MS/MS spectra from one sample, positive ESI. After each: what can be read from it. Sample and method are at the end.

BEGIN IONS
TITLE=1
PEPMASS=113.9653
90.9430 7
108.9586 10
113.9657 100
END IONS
Reads as inorganic or metal-containing ion. This scan alone may not settle the call. Observed at 10.0 min.

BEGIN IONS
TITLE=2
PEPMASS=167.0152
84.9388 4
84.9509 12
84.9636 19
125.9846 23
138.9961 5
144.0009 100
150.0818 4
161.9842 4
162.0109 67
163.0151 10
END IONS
Likely manganese adduct ion: MnC6H10NO+. Observed at 10.0 min.

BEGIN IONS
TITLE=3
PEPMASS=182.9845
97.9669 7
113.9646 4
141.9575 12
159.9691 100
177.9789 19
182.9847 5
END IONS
Reads as inorganic or metal-containing ion. Observed at 10.0 min.

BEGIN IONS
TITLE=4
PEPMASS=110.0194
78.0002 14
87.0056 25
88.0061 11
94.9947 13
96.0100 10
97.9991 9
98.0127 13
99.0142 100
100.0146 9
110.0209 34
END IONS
Likely magnesium adduct ion: MgC2H7O2Na+. This scan alone may not settle the call. Observed at 10.0 min.

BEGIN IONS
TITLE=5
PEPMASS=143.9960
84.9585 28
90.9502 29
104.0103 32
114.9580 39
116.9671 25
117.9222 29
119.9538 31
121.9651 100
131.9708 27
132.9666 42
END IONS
Reads as inorganic or metal-containing ion. This scan alone may not settle the call. Observed at 10.0 min.

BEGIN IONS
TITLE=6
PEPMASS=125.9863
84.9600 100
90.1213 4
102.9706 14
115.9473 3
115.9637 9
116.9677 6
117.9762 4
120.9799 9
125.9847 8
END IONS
Likely calcium adduct ion: CaC3H4NO2+. Observed at 10.0 min.

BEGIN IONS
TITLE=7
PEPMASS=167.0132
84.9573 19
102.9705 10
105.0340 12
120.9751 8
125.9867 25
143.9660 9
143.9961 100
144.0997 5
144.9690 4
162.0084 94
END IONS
Likely calcium adduct ion: CaC5H7N2O2+. Observed at 10.0 min.

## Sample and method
MS platform: maXis
Method: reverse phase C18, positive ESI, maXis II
Run type: blank
Project: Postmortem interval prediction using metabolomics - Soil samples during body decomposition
